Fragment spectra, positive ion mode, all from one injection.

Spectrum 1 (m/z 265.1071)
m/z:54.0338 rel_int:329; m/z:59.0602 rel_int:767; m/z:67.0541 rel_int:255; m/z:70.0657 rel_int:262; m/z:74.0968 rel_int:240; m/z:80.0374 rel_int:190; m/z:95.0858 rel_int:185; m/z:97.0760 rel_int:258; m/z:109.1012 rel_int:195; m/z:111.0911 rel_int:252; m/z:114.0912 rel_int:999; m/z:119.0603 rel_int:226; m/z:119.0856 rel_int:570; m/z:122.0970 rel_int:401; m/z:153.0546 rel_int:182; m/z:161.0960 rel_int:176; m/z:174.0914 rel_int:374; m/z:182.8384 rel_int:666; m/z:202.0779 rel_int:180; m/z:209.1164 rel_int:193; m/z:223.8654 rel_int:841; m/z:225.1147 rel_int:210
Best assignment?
Low-mass fragments fit 153.0546 C8H9O3+, 122.0970 C8H12N+, 119.0856 C9H11+, 119.0603 C7H7N2+, 114.0912 C6H12NO+, 111.0911 C6H11N2+, 109.1012 C8H13+, 97.0760 C5H9N2+, 95.0858 C7H11+, 74.0968 C4H12N+, 70.0657 C4H8N+, 67.0541 C5H7+, 59.0602 C2H7N2+, 54.0338 C3H4N+.

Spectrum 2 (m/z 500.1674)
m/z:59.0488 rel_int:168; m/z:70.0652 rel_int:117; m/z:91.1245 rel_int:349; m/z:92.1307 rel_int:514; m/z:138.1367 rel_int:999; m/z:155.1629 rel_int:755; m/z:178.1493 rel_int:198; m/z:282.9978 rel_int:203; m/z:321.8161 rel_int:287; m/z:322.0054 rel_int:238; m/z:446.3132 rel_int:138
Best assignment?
Low-mass fragments fit 70.0652 C4H8N+, 59.0488 C3H7O+.

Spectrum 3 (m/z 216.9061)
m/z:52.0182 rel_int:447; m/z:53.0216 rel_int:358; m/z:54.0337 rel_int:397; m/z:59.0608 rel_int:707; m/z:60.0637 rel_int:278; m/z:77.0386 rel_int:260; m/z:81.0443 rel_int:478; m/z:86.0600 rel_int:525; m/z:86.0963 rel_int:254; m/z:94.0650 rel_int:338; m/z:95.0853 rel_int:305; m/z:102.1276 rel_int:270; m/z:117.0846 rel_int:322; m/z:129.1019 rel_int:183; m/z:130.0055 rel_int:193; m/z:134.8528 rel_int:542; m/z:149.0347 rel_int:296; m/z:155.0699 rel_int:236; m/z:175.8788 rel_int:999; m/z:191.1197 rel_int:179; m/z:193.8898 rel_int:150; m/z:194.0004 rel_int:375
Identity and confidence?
Not annotated.

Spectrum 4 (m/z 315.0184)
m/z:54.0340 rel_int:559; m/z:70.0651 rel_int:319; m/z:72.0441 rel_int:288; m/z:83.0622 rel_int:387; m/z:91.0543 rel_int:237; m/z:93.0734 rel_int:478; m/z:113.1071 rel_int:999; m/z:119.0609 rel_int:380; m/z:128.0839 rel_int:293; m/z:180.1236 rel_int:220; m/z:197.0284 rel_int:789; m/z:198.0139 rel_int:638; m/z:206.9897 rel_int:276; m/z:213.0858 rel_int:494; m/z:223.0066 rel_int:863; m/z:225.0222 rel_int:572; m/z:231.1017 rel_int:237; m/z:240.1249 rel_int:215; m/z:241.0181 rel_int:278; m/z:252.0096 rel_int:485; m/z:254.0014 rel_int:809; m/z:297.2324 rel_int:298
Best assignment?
Precursor loses C2H2O3 to 241.0181. Low-mass fragments fit 113.1071 C6H13N2+, 91.0543 C7H7+, 72.0441 C3H6NO+, 70.0651 C4H8N+, 54.0340 C3H4N+.

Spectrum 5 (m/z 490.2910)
m/z:56.0493 rel_int:76 ion:C3H6N+; m/z:60.0806 rel_int:46 ion:C3H10N+; m/z:73.0469 rel_int:103; m/z:86.0964 rel_int:360 ion:C5H12N+; m/z:104.1069 rel_int:999 ion:C5H14NO+; m/z:109.1014 rel_int:44 ion:C8H13+; m/z:124.9998 rel_int:58; m/z:146.9819 rel_int:158 ion:C2H5NaO4P+; m/z:152.0291 rel_int:649; m/z:184.0735 rel_int:171; m/z:191.1431 rel_int:67 ion:C13H19O+; m/z:201.1636 rel_int:73 ion:C15H21+; m/z:231.1730 rel_int:57; m/z:252.2684 rel_int:72 ion:C17H34N+; m/z:285.0938 rel_int:43; m/z:285.2419 rel_int:208 ion:C17H33O3+; m/z:322.1548 rel_int:42; m/z:387.1891 rel_int:47 ion:C17H33NaO6P+ (C5H13NO lost); m/z:400.9837 rel_int:57; m/z:402.9816 rel_int:44; m/z:431.2174 rel_int:154 ion:C19H37NaO7P+ (C3H9N lost); m/z:436.8091 rel_int:65
What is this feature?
Likely the lipid LPC 14:0 (C22H46NO7P, [M+Na]+).

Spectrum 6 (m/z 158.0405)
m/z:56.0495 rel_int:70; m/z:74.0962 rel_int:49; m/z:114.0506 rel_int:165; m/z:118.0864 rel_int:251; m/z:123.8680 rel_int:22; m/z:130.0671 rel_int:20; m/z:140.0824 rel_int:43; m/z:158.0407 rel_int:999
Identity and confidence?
Precursor loses CO2 to 114.0506. Low-mass fragments fit 56.0495 C3H6N+.

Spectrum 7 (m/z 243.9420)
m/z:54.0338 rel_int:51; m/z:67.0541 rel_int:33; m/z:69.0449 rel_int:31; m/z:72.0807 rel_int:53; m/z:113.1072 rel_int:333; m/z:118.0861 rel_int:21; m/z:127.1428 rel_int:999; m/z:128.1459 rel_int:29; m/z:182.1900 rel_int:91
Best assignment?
No annotation.

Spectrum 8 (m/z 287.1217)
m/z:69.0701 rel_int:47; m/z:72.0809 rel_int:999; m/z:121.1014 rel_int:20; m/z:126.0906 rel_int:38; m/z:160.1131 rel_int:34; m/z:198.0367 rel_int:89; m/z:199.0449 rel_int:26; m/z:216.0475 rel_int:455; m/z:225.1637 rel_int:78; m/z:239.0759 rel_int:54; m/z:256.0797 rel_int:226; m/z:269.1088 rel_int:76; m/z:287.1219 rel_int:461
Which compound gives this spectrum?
Reads as metal adduct ion.

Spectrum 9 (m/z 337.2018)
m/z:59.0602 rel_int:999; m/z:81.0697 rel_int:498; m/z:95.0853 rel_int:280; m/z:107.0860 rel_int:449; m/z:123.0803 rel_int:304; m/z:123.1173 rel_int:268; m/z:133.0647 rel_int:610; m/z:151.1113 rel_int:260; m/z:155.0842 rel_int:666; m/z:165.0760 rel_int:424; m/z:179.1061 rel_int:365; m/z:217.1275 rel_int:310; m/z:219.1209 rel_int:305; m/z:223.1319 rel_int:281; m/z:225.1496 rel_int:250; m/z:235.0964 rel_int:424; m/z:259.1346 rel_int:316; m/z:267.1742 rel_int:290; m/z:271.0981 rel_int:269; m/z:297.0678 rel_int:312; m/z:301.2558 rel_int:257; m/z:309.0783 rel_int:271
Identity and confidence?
Low-mass fragments fit 123.1173 C9H15+, 123.0803 C8H11O+, 107.0860 C8H11+, 95.0853 C7H11+, 81.0697 C6H9+, 59.0602 C2H7N2+.

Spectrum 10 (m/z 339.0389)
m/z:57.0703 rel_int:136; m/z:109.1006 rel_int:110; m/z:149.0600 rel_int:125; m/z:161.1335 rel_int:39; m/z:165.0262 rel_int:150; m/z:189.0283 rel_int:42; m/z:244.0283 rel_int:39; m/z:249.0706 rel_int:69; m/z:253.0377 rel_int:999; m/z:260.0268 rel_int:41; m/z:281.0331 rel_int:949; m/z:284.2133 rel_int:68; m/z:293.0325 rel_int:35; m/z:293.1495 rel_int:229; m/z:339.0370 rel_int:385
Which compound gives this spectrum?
Precursor loses C3H2O3 to 253.0377. Low-mass fragments fit 109.1006 C8H13+, 57.0703 C4H9+.

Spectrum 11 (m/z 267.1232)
m/z:59.0602 rel_int:38; m/z:71.0500 rel_int:46 ion:C4H7O+ (C10H12O4 lost); m/z:83.0495 rel_int:474 ion:C5H7O+ (C9H12O4 lost); m/z:84.0272 rel_int:58; m/z:91.0549 rel_int:97 ion:C7H7+ (C7H12O5 lost); m/z:107.0493 rel_int:999 ion:C7H7O+ (C7H12O4 lost); m/z:119.0511 rel_int:53; m/z:119.0856 rel_int:75 ion:C9H11+ (C5H8O5 lost); m/z:121.0650 rel_int:151 ion:C8H9O+ (C6H10O4 lost); m/z:122.0964 rel_int:84; m/z:133.0650 rel_int:97 ion:C9H9O+ (C5H10O4 lost); m/z:135.0801 rel_int:70 ion:C9H11O+ (C5H8O4 lost); m/z:161.0801 rel_int:73 ion:C7H13O4+ (C7H6O lost); m/z:165.0880 rel_int:51; m/z:239.0264 rel_int:90; m/z:267.1236 rel_int:515 ion:precursor
What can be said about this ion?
Tentative composition C14H19O5+. The call may need more than this one scan.

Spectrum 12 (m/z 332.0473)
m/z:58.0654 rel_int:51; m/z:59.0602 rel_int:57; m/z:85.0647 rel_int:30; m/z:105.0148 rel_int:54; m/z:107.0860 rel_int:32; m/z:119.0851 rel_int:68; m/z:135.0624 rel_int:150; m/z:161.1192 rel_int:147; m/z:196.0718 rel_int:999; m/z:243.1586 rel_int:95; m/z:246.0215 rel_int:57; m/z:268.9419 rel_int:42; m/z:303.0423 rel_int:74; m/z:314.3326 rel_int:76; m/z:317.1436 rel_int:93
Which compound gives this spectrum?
Tentative formulas, best first: C13H15KN3O3S+ 0.08. Low-mass fragments fit 119.0851 C9H11+, 59.0602 C2H7N2+, 58.0654 C3H8N+.

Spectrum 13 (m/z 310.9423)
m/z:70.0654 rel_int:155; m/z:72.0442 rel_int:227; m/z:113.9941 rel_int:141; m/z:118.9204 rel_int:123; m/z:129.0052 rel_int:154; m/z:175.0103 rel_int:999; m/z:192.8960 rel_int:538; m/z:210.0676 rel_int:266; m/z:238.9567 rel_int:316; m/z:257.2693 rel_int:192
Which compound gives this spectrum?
Low-mass fragments fit 72.0442 C3H6NO+, 70.0654 C4H8N+.

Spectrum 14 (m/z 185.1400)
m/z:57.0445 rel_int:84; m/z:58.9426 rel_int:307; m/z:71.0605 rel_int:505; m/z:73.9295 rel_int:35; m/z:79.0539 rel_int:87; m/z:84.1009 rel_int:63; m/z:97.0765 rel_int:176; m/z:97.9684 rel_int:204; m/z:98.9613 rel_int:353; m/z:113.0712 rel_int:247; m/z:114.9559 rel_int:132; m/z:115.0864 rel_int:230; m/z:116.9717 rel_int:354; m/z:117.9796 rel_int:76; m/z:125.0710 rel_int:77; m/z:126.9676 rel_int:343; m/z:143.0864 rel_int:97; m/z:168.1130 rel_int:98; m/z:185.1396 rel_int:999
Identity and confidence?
Tentative composition C8H17N4O+.

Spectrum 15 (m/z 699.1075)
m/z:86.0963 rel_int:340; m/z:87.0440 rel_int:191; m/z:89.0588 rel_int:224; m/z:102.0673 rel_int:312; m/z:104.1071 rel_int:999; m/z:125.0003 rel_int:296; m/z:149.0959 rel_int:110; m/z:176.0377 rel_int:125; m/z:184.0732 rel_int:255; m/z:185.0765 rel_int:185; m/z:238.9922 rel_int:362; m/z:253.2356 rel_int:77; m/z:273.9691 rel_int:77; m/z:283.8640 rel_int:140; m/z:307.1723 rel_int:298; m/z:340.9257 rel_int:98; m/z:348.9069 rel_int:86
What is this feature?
Low-mass fragments fit 149.0959 C10H13O+, 104.1071 C5H14NO+, 87.0440 C4H7O2+, 86.0963 C5H12N+.

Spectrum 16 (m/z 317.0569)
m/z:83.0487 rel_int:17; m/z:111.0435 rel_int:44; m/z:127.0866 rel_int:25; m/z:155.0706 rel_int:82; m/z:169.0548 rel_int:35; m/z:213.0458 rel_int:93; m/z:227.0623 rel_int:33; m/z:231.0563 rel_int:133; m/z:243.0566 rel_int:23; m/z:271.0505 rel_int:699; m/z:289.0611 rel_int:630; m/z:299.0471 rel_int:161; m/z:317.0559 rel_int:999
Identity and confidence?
Tentative formulas, best first: C13H14N2NaO4S+ 0.41. Precursor loses CO to 289.0611, CH2O2 to 271.0505, C3H2O3 to 231.0563.

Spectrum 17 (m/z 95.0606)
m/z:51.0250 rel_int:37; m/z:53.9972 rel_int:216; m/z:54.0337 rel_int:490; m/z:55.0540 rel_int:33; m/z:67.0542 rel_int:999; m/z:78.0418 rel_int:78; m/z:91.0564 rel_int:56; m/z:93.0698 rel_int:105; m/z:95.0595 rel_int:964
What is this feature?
Composition C5H7N2+; not identified further.

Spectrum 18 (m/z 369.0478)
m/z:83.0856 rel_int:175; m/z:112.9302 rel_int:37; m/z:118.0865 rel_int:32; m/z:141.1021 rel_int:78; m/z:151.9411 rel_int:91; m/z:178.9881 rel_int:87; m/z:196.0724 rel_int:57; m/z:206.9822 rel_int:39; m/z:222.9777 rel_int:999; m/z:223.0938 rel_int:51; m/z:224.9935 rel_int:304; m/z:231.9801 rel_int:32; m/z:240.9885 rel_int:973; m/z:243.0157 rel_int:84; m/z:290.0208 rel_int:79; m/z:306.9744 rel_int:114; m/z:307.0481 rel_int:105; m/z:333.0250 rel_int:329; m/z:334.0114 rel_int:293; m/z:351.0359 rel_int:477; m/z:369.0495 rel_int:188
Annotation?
Precursor loses H2O to 351.0359, 2 H2O to 333.0250. Low-mass fragments fit 141.1021 C7H13N2O+, 83.0856 C6H11+.

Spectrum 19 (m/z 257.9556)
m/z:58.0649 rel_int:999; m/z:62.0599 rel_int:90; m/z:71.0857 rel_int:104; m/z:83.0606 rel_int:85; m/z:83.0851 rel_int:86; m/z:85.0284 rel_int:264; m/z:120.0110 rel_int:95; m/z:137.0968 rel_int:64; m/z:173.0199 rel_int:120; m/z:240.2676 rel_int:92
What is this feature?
Not annotated.

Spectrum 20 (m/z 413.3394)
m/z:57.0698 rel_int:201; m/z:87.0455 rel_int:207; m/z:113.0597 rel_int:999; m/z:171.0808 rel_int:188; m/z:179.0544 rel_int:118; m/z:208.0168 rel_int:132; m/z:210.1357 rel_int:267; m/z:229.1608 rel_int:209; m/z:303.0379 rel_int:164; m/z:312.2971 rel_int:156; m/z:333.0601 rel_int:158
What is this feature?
Tentative formulas, best first: C23H45N2O4+ 0.13. Low-mass fragments fit 113.0597 C6H9O2+, 57.0698 C4H9+.

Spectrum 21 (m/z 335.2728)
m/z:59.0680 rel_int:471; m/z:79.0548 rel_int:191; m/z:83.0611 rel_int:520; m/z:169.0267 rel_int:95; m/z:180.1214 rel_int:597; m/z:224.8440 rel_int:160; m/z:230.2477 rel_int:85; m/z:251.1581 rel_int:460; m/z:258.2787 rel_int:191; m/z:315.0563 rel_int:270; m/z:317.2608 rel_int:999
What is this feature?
Precursor loses H2O to 317.2608. Low-mass fragments fit 79.0548 C6H7+.

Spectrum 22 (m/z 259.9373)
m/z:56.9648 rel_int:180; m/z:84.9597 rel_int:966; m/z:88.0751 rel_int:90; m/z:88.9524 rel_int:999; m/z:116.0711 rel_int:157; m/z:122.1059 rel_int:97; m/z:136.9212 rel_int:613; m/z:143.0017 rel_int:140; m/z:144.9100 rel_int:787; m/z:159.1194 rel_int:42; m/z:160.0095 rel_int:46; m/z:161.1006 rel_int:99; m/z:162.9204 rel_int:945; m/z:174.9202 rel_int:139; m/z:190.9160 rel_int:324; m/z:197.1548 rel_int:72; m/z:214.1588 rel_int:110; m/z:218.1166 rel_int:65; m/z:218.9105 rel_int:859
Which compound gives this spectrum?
Reads as inorganic or metal-containing ion.
